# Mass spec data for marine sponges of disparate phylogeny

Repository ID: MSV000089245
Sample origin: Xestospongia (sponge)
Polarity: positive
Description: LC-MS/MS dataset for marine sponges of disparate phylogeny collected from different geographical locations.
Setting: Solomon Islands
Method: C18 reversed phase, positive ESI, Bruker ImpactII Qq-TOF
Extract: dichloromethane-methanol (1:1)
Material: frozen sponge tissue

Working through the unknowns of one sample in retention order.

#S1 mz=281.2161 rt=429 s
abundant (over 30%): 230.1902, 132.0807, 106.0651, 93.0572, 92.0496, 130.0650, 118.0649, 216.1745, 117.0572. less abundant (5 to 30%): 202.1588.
Unknown.

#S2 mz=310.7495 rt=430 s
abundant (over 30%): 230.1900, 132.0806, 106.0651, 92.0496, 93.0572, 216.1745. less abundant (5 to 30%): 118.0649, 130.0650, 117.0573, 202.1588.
Low-mass fragments fit 106.0651 C7H8N+, 92.0496 C6H6N+.

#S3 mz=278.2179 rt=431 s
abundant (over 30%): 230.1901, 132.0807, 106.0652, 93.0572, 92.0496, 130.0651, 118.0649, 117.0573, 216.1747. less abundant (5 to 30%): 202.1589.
Unassigned.

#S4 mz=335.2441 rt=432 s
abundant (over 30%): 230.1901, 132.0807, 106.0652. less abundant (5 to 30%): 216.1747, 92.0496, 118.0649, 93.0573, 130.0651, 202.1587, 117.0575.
Low-mass fragments fit 118.0649 C8H8N+, 106.0652 C7H8N+, 92.0496 C6H6N+. Candidate ion formulas, none certain: C16H36N2O3P+, score 0.09.

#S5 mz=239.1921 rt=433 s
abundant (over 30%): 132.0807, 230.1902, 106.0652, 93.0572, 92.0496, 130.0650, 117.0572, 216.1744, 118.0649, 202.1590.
Not annotated.

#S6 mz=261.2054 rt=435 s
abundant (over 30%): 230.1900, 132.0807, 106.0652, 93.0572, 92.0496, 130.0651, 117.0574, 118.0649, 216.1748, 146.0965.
Low-mass fragments fit 118.0649 C8H8N+, 106.0652 C7H8N+, 92.0496 C6H6N+.

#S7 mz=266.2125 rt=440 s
abundant (over 30%): 230.1902, 132.0807, 106.0652 [C7H8N+], 93.0573, 130.0652, 92.0498 [C6H6N+], 118.0649 [C8H8N+], 117.0574, 216.1745. less abundant (5 to 30%): 146.0964.
Best ion formula, uncertain: C16H28NO2+.

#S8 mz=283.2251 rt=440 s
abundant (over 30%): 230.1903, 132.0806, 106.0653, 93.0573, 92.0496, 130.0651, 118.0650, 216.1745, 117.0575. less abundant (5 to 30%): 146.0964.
Unassigned.

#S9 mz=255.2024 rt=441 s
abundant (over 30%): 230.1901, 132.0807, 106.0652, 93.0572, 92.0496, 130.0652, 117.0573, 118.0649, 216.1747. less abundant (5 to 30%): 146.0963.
Not annotated.

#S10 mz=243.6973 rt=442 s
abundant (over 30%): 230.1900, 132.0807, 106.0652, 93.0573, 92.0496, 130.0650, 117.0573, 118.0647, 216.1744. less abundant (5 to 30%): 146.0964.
Unknown.

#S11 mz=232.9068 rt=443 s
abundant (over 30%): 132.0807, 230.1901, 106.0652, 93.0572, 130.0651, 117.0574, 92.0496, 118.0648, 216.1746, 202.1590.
Unassigned.

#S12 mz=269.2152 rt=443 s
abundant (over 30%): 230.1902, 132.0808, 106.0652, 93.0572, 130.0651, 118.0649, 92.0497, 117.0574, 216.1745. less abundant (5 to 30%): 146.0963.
Unknown.

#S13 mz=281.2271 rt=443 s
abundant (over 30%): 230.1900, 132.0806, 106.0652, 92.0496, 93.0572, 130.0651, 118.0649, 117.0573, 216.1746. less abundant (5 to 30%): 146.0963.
Unknown.

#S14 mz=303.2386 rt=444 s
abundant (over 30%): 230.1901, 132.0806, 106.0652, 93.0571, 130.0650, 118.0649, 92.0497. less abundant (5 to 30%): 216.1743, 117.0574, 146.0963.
Low-mass fragments fit 92.0497 C6H6N+.

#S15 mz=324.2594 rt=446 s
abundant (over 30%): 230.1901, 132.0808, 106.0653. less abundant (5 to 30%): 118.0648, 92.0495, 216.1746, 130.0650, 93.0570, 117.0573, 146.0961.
Low-mass fragments fit 118.0648 C8H8N+, 106.0653 C7H8N+, 92.0495 C6H6N+.

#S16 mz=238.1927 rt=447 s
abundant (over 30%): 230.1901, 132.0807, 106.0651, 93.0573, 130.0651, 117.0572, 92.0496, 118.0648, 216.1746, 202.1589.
Low-mass fragments fit 106.0651 C7H8N+, 92.0496 C6H6N+.

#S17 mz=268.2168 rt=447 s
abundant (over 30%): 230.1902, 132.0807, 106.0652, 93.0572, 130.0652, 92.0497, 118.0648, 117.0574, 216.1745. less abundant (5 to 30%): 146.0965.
Unknown.

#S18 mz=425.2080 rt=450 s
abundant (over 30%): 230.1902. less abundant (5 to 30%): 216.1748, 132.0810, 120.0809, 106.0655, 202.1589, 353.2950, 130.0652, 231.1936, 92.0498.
Low-mass fragments fit 106.0655 C7H8N+, 92.0498 C6H6N+. Candidate ion formulas, none certain: C24H29N2O5+, score 0.16.

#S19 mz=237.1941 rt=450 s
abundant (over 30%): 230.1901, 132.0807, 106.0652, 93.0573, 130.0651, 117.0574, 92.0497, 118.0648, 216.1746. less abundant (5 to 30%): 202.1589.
No annotation.

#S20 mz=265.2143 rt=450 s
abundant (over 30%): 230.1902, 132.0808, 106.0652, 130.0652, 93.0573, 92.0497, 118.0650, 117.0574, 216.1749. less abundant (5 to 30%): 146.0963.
No confident match or formula.

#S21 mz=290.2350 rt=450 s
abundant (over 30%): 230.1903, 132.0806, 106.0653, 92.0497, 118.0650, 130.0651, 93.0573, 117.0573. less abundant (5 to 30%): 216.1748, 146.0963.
No confident match or formula.

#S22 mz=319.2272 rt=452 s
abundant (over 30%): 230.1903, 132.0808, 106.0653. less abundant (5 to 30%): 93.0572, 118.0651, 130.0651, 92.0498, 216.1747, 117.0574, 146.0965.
Low-mass fragments fit 118.0651 C8H8N+, 106.0653 C7H8N+, 92.0498 C6H6N+.

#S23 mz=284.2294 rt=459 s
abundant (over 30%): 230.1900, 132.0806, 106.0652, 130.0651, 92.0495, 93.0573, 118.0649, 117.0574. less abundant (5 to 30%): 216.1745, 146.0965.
No confident match or formula.

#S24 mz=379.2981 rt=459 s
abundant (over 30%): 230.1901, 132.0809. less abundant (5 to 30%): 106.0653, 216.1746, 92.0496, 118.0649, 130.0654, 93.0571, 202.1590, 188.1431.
Low-mass fragments fit 118.0649 C8H8N+, 106.0653 C7H8N+, 92.0496 C6H6N+. Candidate ion formulas, none certain: C22H39N2O3+, score 0.10.

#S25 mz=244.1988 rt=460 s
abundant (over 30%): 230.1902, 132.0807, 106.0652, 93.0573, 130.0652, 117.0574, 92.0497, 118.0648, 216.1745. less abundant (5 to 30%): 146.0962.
No annotation.

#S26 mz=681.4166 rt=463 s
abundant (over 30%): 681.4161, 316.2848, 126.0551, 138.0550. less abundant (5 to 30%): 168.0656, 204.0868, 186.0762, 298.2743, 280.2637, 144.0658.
No annotation.

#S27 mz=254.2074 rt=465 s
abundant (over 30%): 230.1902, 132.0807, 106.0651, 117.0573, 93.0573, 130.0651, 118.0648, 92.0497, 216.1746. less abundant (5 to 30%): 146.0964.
Not annotated.

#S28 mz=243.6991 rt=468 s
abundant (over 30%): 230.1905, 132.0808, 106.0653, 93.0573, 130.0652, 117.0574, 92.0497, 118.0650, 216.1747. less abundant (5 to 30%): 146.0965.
No confident match or formula.

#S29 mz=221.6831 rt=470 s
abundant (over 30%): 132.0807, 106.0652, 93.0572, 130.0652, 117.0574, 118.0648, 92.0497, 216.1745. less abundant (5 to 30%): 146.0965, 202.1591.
Not annotated.

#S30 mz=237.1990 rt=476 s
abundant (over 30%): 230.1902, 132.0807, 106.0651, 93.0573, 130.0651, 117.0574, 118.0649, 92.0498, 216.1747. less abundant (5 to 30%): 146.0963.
Unassigned.

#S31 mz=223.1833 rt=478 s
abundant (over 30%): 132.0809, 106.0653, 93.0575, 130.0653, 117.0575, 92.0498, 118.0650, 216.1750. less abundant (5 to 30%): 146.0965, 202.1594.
No annotation.

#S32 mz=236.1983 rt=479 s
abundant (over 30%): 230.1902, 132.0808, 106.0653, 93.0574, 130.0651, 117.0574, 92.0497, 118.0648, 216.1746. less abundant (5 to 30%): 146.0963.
No annotation.

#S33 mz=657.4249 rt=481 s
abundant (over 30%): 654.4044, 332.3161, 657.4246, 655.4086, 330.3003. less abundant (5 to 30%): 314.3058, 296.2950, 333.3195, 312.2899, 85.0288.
C31H62NO13+; most likely C31H61NO13 as [M+H]+. No structure assigned. The selected precursor is its M+1 isotope peak.

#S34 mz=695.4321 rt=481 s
abundant (over 30%): 695.4307 [C33H63N2O13+ (precursor)], 693.4163, 138.0551 [C7H8NO2+], 126.0550 [C6H8NO2+], 204.0869 [C8H14NO5+], 168.0655 [C8H10NO3+], 186.0762 [C8H12NO4+], 330.2997 [C19H40NO3+]. less abundant (5 to 30%): 366.1388 [C14H24NO10+], 328.2855 [C19H38NO3+].
Composition C33H63N2O13+; not identified further. This ion alone may not settle the call.
